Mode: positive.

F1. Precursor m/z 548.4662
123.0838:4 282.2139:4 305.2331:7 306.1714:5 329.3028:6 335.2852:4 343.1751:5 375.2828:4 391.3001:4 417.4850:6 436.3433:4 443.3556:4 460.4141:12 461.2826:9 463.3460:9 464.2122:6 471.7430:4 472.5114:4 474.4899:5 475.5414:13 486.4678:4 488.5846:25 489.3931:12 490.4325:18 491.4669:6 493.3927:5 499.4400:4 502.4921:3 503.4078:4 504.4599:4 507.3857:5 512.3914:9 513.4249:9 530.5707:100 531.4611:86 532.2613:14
Tentative composition C34H62NO4+. This scan alone may not settle the call. Eluted at 5370 s.

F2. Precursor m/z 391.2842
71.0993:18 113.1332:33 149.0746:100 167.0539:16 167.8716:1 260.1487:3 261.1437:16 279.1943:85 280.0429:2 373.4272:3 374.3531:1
Tentative composition C24H39O4+. Much of the strong signal is not assigned to this ion. Eluted at 5389 s.

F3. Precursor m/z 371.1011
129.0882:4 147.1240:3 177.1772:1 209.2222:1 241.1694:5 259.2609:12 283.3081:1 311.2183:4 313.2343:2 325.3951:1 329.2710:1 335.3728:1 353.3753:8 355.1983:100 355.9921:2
Reads as siloxane background ion. This scan alone may not settle the call. Confidence 0.93. Eluted at 5386 s.

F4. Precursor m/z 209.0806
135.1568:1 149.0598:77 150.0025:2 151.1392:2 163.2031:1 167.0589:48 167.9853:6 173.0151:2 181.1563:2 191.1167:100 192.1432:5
Tentative composition C11H13O4+. Much of the strong signal is not assigned to this ion. Eluted at 5359 s.

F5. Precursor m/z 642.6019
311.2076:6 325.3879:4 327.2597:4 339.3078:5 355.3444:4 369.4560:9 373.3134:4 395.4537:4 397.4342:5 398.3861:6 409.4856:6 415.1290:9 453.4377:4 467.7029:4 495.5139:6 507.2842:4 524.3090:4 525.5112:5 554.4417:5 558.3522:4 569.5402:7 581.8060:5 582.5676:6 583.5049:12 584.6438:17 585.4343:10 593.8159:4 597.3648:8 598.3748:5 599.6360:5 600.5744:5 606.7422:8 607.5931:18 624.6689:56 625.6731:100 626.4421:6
Tentative composition C39H80NO5+. Eluted at 5361 s.

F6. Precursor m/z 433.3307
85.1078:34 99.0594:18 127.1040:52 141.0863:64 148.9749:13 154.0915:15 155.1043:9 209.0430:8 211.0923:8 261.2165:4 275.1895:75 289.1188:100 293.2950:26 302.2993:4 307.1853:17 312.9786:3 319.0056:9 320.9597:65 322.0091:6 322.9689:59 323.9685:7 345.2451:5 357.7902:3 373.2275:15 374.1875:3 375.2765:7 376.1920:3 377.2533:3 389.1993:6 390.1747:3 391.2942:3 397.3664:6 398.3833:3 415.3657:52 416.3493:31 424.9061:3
Tentative composition C27H45O4+. This scan alone may not settle the call. Much of the strong signal is not assigned to this ion. Eluted at 5391 s.

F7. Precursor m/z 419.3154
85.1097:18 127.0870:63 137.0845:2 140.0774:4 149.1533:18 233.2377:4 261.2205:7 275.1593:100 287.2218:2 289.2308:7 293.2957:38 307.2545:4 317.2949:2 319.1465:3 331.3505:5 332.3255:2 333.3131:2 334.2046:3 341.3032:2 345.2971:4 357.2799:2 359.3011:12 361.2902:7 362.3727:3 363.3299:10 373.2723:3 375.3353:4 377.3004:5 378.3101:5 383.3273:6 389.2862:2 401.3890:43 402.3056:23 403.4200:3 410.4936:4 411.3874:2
Tentative composition C26H43O4+. Much of the strong signal is not assigned to this ion. Eluted at 5382 s.

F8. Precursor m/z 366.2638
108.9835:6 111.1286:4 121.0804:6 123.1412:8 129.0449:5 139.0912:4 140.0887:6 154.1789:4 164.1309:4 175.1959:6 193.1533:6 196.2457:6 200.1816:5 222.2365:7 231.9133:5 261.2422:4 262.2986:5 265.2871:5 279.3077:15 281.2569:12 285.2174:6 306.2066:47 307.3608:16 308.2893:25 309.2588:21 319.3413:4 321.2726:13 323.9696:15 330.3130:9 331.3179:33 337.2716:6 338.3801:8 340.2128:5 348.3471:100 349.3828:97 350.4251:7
Tentative composition C21H36NO4+. Much of the strong signal is not assigned to this ion. Eluted at 5352 s.

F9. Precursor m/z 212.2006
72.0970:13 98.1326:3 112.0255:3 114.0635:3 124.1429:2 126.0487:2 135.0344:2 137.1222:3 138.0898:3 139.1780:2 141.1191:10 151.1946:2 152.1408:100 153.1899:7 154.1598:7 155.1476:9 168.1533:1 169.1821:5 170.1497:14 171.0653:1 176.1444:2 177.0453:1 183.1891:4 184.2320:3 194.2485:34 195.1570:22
Tentative composition C13H26NO+. Much of the strong signal is not assigned to this ion. Eluted at 5360 s.

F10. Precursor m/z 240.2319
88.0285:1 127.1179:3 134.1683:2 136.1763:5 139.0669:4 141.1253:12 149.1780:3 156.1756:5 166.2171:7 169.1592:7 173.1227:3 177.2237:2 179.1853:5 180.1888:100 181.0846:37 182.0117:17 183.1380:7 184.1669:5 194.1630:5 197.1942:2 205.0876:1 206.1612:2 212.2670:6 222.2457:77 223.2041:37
The ion is C15H30NO+. Eluted at 5397 s.

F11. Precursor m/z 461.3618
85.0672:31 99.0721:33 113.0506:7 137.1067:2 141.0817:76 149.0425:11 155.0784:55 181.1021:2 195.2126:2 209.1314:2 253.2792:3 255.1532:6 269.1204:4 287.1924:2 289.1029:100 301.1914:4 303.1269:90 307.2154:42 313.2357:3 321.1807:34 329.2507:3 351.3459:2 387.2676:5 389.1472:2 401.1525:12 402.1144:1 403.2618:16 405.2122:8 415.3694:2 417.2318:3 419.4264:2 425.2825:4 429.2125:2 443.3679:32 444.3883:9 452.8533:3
The ion is C29H49O4+. This scan alone may not settle the call. Much of the strong signal is not assigned to this ion. Eluted at 5368 s.

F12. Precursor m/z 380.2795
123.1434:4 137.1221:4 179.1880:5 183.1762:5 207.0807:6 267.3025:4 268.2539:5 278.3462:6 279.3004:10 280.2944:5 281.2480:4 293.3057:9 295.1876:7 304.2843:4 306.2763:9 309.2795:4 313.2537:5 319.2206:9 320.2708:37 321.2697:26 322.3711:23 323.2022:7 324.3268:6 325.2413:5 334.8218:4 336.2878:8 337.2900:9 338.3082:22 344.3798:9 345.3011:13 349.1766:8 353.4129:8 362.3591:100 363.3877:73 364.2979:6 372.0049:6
Tentative composition C22H38NO4+. Much of the strong signal is not assigned to this ion. Eluted at 5355 s.

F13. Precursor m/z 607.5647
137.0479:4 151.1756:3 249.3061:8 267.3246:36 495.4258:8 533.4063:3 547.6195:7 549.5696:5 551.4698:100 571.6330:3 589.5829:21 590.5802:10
The ion is C39H75O4+. This scan alone may not settle the call. Eluted at 5393 s.

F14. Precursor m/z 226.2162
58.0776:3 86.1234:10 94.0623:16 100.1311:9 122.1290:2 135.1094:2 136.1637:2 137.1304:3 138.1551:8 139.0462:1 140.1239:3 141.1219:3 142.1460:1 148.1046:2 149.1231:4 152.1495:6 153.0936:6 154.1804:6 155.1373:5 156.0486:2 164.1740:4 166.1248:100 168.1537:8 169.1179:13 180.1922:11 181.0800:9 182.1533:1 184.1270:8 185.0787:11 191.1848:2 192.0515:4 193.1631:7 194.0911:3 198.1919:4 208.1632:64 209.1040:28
The ion is C14H28NO+. This scan alone may not settle the call. Much of the strong signal is not assigned to this ion. Eluted at 5385 s.

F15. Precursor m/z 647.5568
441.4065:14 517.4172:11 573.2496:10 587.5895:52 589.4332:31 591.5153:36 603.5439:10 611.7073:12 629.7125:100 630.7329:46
The ion is C39H76NaO5+. This scan alone may not settle the call. Eluted at 5378 s.

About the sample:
Source: Mus musculus; MERS coronavirus
Instrument: LTQ Orbitrap Velos
Sample: method: lipidomics LC-MS/MS positive mode, LTQ Orbitrap Velos, HSS T3; material: lung; treatment: icMERS-CoV MA1 infection, 5x10^4 pfu; dose: 5x10^4 pfu; strain: C57BL/6J-hDPP4; time: day 7
Dataset: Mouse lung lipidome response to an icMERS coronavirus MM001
